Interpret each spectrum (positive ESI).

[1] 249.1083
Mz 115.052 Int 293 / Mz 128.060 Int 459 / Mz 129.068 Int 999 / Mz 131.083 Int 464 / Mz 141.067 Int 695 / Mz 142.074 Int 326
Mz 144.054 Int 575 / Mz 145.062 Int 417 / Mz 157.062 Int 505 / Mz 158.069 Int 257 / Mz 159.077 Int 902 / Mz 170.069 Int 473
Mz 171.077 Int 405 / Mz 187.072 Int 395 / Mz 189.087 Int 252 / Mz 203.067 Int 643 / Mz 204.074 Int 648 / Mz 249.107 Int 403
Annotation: Neutral losses: C2H6O to 203.067, C2H4O2 to 189.087. Observed at 3.3 min.

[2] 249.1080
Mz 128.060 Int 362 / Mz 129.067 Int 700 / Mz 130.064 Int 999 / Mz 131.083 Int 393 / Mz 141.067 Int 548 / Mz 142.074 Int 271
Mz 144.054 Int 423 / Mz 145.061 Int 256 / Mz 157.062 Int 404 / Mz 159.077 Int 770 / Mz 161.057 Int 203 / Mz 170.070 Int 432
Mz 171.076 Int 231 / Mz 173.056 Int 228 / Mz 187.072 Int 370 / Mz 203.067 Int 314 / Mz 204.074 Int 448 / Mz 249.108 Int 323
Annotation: Candidate ion formulas, none certain: C9H17N2O6+ 0.88. Top candidate: [M+H]+ of C9H16N2O6. Under C9H17N2O6+: main product ions: 203.067 C7H11N2O5+, 187.072 C7H11N2O4+, 173.056 C6H9N2O4+, 171.076 C7H11N2O3+, 161.057 C5H9N2O4+, 159.077 C6H11N2O3+, 157.062 C6H9N2O3+, 145.061 C5H9N2O3+, 141.067 C6H9N2O2+, 131.083 C5H11N2O2+, 129.067 C5H9N2O2+. Neutral losses: C2H6O to 203.067. Observed at 3.5 min.

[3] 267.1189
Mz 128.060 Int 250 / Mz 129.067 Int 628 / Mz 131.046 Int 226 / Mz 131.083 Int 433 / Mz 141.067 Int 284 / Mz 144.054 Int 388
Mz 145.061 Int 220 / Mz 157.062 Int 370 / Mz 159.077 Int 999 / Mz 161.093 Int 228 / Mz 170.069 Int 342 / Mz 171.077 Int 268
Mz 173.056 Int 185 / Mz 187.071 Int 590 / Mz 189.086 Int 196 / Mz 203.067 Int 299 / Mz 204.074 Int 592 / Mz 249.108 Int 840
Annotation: Candidate ion formulas, none certain: C9H19N2O7+ 0.50. Top candidate: [M+H]+ of C9H18N2O7. Under C9H19N2O7+: fragments: 249.108 C9H17N2O6+, 203.067 C7H11N2O5+, 189.086 C7H13N2O4+, 187.071 C7H11N2O4+, 173.056 C6H9N2O4+, 171.077 C7H11N2O3+, 161.093 C6H13N2O3+, 159.077 C6H11N2O3+, 157.062 C6H9N2O3+, 145.061 C5H9N2O3+, 141.067 C6H9N2O2+, 131.083 C5H11N2O2+, 131.046 C4H7N2O3+, 129.067 C5H9N2O2+. Neutral losses: H2O to 249.108. Observed at 3.5 min.

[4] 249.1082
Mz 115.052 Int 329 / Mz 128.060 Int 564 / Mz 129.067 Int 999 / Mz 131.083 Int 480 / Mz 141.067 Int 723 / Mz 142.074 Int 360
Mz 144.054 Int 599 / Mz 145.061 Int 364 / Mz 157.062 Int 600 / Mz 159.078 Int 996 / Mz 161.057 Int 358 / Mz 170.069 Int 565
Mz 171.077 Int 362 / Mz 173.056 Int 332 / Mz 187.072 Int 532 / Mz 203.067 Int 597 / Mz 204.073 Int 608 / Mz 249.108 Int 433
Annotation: Candidate ion formulas, none certain: C9H17N2O6+ 0.87. Top candidate: [M+H]+ of C9H16N2O6. Under C9H17N2O6+: assigned ions: 203.067 C7H11N2O5+, 187.072 C7H11N2O4+, 173.056 C6H9N2O4+, 171.077 C7H11N2O3+, 161.057 C5H9N2O4+, 159.078 C6H11N2O3+, 157.062 C6H9N2O3+, 145.061 C5H9N2O3+, 141.067 C6H9N2O2+, 131.083 C5H11N2O2+, 129.067 C5H9N2O2+, 115.052 C4H7N2O2+. Neutral losses: C2H6O to 203.067. Observed at 3.5 min.

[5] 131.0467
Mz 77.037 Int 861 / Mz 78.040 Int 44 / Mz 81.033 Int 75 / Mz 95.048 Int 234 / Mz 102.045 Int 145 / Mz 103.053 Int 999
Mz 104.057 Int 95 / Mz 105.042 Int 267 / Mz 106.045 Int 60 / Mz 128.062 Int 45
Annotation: Candidate ion formulas, none certain: C7H8NaO+ 0.09. Neutral losses: CO to 103.053. Observed at 3.5 min.

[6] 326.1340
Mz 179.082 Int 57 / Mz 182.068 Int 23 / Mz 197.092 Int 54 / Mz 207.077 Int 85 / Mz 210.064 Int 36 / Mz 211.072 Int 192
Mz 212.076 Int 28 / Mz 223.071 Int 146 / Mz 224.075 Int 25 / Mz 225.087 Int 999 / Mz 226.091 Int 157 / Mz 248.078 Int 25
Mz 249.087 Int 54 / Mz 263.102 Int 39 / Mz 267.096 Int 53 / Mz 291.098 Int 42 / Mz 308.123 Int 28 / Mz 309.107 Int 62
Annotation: Candidate ion formulas, none certain: C12H25NO7P+ 0.51. Top candidate: [M+H]+ of C12H24NO7P. Under C12H25NO7P+: main product ions: 309.107 C12H22O7P+, 291.098 C12H20O6P+, 267.096 C10H20O6P+, 249.087 C10H18O5P+, 225.087 C8H18O5P+, 223.071 C8H16O5P+, 211.072 C7H16O5P+, 207.077 C8H16O4P+, 197.092 C7H18O4P+, 179.082 C7H16O3P+. Observed at 3.5 min.

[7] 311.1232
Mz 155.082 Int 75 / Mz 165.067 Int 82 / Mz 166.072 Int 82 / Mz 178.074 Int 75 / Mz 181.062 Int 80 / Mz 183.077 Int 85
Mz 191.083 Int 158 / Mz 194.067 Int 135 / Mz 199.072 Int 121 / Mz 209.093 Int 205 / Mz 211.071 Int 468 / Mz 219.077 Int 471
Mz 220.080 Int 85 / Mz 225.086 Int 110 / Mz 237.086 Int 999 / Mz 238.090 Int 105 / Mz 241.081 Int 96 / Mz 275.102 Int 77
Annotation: Candidate ion formulas, none certain: C14H19N2O6+ 0.83. Top candidate: [M+H]+ of C14H18N2O6. Under C14H19N2O6+: fragments: 275.102 C14H15N2O4+, 241.081 C10H13N2O5+, 237.086 C11H13N2O4+, 225.086 C10H13N2O4+, 219.077 C11H11N2O3+, 211.071 C9H11N2O4+, 209.093 C10H13N2O3+, 199.072 C8H11N2O4+, 194.067 C6H12NO6+, 191.083 C10H11N2O2+, 183.077 C8H11N2O3+, 181.062 C8H9N2O3+, 166.072 C5H12NO5+, 165.067 C8H9N2O2+, 155.082 C7H11N2O2+. Observed at 3.6 min.

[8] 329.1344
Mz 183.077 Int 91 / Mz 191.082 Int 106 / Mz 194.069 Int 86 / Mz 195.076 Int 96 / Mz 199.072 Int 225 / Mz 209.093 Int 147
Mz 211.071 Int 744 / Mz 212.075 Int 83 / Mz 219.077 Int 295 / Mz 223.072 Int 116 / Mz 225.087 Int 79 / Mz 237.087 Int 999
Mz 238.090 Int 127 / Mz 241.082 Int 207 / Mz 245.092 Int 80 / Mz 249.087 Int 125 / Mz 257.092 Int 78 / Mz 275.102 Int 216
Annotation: Tentative composition C19H21O5+. This scan alone may not settle the call. Some main peaks are unassigned, so the spectrum may be mixed. Observed at 3.6 min.

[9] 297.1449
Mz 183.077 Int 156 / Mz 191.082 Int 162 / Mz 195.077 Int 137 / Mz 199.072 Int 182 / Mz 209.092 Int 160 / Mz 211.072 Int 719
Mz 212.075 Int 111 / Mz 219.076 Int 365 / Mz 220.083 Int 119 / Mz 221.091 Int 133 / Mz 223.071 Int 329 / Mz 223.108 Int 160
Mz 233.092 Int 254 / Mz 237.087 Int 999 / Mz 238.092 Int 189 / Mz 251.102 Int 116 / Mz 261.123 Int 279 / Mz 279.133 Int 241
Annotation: Tentative composition C19H21O3+. This scan alone may not settle the call. Some main peaks are unassigned, so the spectrum may be mixed. Observed at 3.8 min.

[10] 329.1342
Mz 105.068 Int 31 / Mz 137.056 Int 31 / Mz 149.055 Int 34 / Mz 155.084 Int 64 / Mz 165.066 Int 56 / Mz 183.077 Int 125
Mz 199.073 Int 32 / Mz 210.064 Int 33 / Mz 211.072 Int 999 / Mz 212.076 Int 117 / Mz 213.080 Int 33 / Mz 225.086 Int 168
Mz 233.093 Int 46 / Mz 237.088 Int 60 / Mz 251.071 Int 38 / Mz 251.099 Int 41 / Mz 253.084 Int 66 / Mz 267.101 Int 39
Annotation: Candidate ion formulas, none certain: C14H21N2O7+ 0.27. Neutral losses: C6H10O4 to 183.077. Observed at 3.8 min.

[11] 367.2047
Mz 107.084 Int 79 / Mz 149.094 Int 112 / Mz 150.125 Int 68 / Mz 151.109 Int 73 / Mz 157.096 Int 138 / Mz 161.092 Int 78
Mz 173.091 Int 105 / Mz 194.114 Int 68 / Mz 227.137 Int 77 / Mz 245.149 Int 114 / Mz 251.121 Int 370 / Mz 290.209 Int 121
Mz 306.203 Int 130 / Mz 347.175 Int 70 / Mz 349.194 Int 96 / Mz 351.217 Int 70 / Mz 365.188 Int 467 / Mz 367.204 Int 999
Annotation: Candidate ion formulas, none certain: C19H31N2O3S+ 0.34. Neutral losses: H2O to 349.194. Observed at 4.0 min.

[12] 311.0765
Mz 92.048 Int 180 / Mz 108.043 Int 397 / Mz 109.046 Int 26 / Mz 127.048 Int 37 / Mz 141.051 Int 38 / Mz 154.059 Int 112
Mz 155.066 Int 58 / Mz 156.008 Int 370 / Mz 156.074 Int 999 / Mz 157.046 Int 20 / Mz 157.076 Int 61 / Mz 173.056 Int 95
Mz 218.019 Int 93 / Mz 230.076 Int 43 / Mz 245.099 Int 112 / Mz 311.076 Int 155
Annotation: [M+H]+ of C12H14N4O4S, probably Sulfadimethoxine, COc1cc(NS(=O)(=O)c2ccc(N)cc2)nc(OC)n1. Some main peaks are unassigned, so the spectrum may be mixed. Observed at 4.0 min.

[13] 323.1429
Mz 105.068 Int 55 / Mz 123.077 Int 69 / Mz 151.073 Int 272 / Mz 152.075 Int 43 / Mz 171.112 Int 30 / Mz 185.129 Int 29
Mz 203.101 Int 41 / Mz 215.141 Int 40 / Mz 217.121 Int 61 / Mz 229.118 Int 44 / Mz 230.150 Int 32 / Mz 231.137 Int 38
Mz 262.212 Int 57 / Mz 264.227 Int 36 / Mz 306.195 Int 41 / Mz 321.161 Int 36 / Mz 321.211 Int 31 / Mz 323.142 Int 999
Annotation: Tentative composition C19H19N2O3+. This scan alone may not settle the call. Observed at 4.1 min.

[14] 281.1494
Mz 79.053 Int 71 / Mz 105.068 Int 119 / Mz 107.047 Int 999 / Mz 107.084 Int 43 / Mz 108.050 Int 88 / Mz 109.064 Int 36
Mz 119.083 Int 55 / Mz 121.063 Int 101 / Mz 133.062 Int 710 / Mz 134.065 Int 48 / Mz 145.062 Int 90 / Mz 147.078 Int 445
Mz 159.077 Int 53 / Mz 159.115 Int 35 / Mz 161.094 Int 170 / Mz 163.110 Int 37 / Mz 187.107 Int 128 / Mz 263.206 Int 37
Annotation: Candidate ion formulas, none certain: C14H21N2O4+ 0.38. Observed at 4.1 min.

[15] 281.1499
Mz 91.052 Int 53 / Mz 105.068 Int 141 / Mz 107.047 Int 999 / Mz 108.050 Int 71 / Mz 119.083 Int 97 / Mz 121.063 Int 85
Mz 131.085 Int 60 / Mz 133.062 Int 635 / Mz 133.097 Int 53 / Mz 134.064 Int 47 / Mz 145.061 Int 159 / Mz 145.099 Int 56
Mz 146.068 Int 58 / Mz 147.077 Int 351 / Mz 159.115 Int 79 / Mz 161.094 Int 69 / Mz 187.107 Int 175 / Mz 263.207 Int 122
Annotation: Candidate ion formulas, none certain: C14H21N2O4+ 0.33. Observed at 4.1 min.

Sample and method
Organism: Mus musculus
Mass spectrometer: maXis
Preparation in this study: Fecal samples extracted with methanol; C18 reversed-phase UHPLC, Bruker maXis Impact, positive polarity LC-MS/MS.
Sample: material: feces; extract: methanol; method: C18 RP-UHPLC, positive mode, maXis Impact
Title: SEED Mouse Fecal
